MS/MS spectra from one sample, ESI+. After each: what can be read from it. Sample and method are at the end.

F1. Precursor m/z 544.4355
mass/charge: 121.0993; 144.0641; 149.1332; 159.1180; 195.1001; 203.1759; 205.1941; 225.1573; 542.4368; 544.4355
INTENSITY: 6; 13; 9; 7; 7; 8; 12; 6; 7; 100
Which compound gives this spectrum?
Best ion formula, uncertain: C34H58NO4+. tR 8.7 min.

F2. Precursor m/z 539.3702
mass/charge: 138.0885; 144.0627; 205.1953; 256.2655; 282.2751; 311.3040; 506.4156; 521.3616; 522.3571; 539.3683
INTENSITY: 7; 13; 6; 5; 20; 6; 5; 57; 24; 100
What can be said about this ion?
Best ion formula, uncertain: C32H52NaO5+. Another ion of the same compound would help confirm this. tR 8.7 min.

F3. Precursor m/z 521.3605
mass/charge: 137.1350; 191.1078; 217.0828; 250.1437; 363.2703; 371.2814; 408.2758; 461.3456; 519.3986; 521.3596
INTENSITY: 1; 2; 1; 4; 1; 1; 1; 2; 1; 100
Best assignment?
Best ion formula, uncertain: C32H50NaO4+. A better scan would help confirm this. tR 8.7 min.

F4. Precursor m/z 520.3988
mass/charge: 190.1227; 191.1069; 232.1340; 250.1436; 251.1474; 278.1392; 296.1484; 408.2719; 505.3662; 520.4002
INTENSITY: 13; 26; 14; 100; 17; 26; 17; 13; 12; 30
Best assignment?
Candidate ion formulas, none certain: C31H54NO5+ 0.82. Under C31H54NO5+: assigned ions: 408.2719 C23H38NO5+, 296.1484 C15H22NO5+, 278.1392 C15H20NO4+, 250.1436 C14H20NO3+, 232.1340 C14H18NO2+, 191.1069 C12H15O2+, 190.1227 C12H16NO+. tR 8.7 min.

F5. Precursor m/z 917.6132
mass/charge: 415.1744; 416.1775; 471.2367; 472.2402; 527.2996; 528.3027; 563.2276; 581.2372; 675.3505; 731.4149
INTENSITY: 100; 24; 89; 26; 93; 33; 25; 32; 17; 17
annotation: C23H27O7+; -; C27H35O7+; -; C31H43O7+; -; C32H35O9+; C32H37O10+; C40H51O9+; C44H59O9+
Annotation?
[M+H]+ of C56H84O10; best candidate, uncertain: CC(C)(C)c1cc(CCC(=O)OCC(CO)(COC(=O)CCc2cc(C(C)(C)C)c(O)c(C(C)(C)C)c2)COC(=O)CCc2cc(C(C)(C)C)c(O)c(C(C)(C)C)c2)cc(C(C)(C)C)c1O. A better scan would help confirm this. (p = 0.60). tR 8.7 min.
Chance of each structure for C56H84O10 [M+H]+: CC(C)(C)c1cc(CCC(=O)OCC(CO)(COC(=O)CCc2cc(C(C)(C)C)c(O)c(C(C)(C)C)c2)COC(=O)CCc2cc(C(C)(C)C)c(O)c(C(C)(C)C)c2)cc(C(C)(C)C)c1O 60% | other 40%

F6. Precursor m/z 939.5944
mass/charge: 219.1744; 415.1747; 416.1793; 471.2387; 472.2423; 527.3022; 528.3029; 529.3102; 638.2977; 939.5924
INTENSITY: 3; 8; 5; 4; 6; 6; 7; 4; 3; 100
annotation: C15H23O+; C23H27O7+; C21H29NaO7+•; C27H35O7+; C25H37NaO7+•; C31H43O7+; C29H45NaO7+•; -; -; precursor
What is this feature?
Best ion formula, uncertain: C56H84NaO10+. (p = 0.57). tR 8.7 min.
Chance of each structure for C56H84O10 [M+Na]+: CC(C)(C)c1cc(CCC(=O)OCC(CO)(COC(=O)CCc2cc(C(C)(C)C)c(O)c(C(C)(C)C)c2)COC(=O)CCc2cc(C(C)(C)C)c(O)c(C(C)(C)C)c2)cc(C(C)(C)C)c1O 38% | other 62%

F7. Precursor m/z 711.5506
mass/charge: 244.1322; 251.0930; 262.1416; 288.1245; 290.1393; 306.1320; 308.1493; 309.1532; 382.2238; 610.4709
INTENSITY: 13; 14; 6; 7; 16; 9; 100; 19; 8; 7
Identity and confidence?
Candidate ion formulas, none certain: C40H75N2O8+ 0.27. tR 8.8 min.

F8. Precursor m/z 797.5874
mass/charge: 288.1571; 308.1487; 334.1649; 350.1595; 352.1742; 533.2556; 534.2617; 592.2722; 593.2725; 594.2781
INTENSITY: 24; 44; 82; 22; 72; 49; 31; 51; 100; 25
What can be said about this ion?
No confident match or formula. tR 8.8 min.

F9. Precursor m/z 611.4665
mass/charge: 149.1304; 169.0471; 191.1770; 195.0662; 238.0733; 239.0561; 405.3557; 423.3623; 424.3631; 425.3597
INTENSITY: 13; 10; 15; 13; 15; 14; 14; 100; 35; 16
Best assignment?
Best ion formula, uncertain: C39H63O5+. A better scan would help confirm this. tR 8.8 min.

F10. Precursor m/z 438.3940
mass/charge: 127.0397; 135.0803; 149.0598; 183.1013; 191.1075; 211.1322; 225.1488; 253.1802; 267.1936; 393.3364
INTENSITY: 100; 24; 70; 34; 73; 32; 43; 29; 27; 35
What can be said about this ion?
Mass differences fit C2H7N to 393.3364. Low-mass fragments fit 135.0803 C9H11O+. tR 8.8 min.

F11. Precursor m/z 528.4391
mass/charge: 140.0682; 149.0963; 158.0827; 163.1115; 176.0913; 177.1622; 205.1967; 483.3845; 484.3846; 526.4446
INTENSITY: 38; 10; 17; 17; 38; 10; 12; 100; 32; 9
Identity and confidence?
Best ion formula, uncertain: C34H58NO3+. A better scan would help confirm this. tR 8.8 min.

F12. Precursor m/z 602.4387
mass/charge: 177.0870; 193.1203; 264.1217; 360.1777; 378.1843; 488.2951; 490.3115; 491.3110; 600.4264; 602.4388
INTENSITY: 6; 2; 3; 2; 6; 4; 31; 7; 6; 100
annotation: -; C10H18NaO2+; -; C18H27NNaO5+; -; -; C26H45NNaO6+; -; -; precursor
Annotation?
Best ion formula, uncertain: C34H61NNaO6+. (p = 0.84). tR 8.9 min.

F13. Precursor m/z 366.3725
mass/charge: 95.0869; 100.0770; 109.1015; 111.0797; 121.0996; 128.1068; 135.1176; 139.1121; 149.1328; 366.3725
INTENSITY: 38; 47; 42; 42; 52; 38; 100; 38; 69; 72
annotation: -; -; C8H13+; C7H11O+; -; C7H14NO+; C10H15+; C9H15O+; C11H17+; precursor
Which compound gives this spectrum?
Best ion formula, uncertain: C24H48NO+. Another ion of the same compound would help confirm this. (p = 0.83). tR 8.9 min.

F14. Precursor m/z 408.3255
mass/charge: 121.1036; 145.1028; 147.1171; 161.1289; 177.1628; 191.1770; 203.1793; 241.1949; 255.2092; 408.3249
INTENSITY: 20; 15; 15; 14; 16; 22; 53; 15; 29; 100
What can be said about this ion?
Low-mass fragments fit 147.1171 C11H15+. tR 8.9 min.

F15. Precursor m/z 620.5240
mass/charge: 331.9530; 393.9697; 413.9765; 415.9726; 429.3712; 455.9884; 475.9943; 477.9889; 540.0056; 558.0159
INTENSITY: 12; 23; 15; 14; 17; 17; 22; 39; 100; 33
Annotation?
Best ion formula, uncertain: C38H70NO5+. Some main peaks are unassigned, so the spectrum may be mixed. tR 9.0 min.

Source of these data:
Organism: Atta texana
MS platform: maXis
Setting: fungus garden layer C
Material: fungus garden
Method: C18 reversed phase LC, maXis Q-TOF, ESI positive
Extract: dichloromethane-methanol (2:1)
Project: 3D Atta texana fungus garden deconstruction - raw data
Tags: Atta texana, Fungus-growing Atta texana
